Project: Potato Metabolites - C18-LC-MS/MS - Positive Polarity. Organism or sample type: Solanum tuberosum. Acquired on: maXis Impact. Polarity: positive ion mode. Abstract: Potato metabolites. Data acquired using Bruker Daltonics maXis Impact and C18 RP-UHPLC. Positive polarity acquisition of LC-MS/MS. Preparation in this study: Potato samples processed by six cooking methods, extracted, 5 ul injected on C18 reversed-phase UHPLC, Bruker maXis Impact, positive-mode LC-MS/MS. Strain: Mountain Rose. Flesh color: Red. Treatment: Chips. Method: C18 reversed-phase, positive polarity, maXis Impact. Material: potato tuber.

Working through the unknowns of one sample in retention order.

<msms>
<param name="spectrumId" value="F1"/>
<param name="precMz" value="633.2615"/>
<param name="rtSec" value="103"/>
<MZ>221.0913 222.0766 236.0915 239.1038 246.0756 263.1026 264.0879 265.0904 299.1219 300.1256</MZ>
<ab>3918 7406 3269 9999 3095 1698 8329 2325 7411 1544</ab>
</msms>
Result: Best ion formula, uncertain: C26H41N4O14+.
Peak formulas, by exact mass: 221.0913 C11H13N2O3+; 222.0766 C11H12NO4+; 236.0915 C12H14NO4+; 239.1038 C11H15N2O4+; 246.0756 C13H12NO4+; 263.1026 C13H15N2O4+; 264.0879 C13H14NO5+; 299.1219 C13H19N2O6+

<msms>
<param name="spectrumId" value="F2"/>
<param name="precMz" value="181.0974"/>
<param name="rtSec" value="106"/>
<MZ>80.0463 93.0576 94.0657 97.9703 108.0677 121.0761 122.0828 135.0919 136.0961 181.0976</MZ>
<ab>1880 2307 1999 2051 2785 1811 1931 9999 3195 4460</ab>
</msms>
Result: The ion is C9H13N2O2+.

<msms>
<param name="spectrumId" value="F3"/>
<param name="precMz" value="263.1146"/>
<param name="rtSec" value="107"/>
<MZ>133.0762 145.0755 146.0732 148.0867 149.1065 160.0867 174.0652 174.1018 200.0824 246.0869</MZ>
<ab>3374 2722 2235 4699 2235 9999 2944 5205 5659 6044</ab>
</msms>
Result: Best ion formula, uncertain: C12H15N4O3+.
Peak formulas, by exact mass: 133.0762 C8H9N2+ (C4H6N2O3 lost); 145.0755 C9H9N2+ (C3H6N2O3 lost); 146.0732 C10H10O+•; 148.0867 C8H10N3+ (C4H5NO3 lost); 149.1065 C9H13N2+ (C3H2N2O3 lost); 160.0867 C9H10N3+ (C3H5NO3 lost); 174.0652 C9H8N3O+ (C3H7NO2 lost); 174.1018 C10H12N3+ (C2H3NO3 lost); 200.0824 C11H10N3O+ (CH5NO2 lost); 246.0869 C12H12N3O3+ (NH3 lost)

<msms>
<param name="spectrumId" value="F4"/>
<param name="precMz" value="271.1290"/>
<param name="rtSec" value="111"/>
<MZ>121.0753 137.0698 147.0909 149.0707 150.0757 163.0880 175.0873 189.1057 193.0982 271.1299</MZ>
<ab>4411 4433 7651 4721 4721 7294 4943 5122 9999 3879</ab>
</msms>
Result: Likely formula C12H18N2O5 ([M+H]+, ion C12H19N2O5+).
Chance of each structure for C12H18N2O5 [M+H]+: 0.07 6-(phenylhydrazinylidene)hexane-1,2,3,4,5-pentol, OCC(O)C(O)C(O)C(O)C=NNc1ccccc1; 0.05 O=C(CNCc1ccccn1)C(O)C(O)C(O)CO (in silico); 0.05 CCCc1c[nH]c(=O)c(C2CC(O)C(CO)O2)[n+]1[O-]; 0.83 not listed
Peak formulas, by exact mass: 121.0753 C7H9N2+ (C5H10O5 lost); 137.0698 C7H9N2O+ (C5H10O4 lost); 149.0707 C8H9N2O+ (C4H10O4 lost); 150.0757 C5H12NO4+ (C7H7NO lost); 175.0873 C10H11N2O+ (C2H8O4 lost); 193.0982 C10H13N2O2+ (C2H6O3 lost); 271.1299 C12H19N2O5+ (precursor)

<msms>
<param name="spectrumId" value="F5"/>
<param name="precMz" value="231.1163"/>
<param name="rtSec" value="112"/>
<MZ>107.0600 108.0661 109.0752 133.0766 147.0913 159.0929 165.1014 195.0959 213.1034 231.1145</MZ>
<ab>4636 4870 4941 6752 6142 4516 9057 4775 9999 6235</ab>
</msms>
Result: Precursor loses 2 H2O to 195.0959. No confident formula. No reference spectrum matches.

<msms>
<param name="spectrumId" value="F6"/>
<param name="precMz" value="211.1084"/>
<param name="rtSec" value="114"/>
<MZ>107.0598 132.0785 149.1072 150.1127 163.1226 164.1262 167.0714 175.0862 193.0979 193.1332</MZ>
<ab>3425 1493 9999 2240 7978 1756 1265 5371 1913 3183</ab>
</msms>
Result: Likely formula C10H14N2O3 ([M+H]+, ion C10H15N2O3+).
Peak formulas, by exact mass: 107.0598 C6H7N2+ (C4H8O3 lost); 149.1072 C9H13N2+ (CH2O3 lost); 167.0714 C9H11O3+ (CH4N2 lost); 175.0862 C10H11N2O+ (2 H2O lost); 193.0979 C10H13N2O2+ (H2O lost)

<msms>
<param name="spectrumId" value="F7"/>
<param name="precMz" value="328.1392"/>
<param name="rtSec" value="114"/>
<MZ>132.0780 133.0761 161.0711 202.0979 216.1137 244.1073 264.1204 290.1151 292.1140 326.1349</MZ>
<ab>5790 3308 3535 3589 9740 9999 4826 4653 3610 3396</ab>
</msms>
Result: The ion is C15H22NO7+. A better scan would help confirm this.

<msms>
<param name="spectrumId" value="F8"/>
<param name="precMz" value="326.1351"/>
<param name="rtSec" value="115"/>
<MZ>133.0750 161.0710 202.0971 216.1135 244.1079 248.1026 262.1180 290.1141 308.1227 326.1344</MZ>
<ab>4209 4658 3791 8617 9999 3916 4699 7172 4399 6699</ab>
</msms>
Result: Likely formula C14H19N3O6 ([M+H]+, ion C14H20N3O6+).
Peak formulas, by exact mass: 133.0750 C8H9N2+ (C6H11NO6 lost); 161.0710 C9H9N2O+ (C5H11NO5 lost); 202.0971 C11H12N3O+ (C3H8O5 lost); 216.1135 C12H14N3O+ (C2H6O5 lost); 244.1079 C13H14N3O2+ (CH6O4 lost); 248.1026 C12H14N3O3+ (C2H6O3 lost); 262.1180 C13H16N3O3+ (CH2O2 + H2O lost); 290.1141 C14H16N3O4+ (2 H2O lost); 308.1227 C14H18N3O5+ (H2O lost); 326.1344 C14H20N3O6+ (precursor)
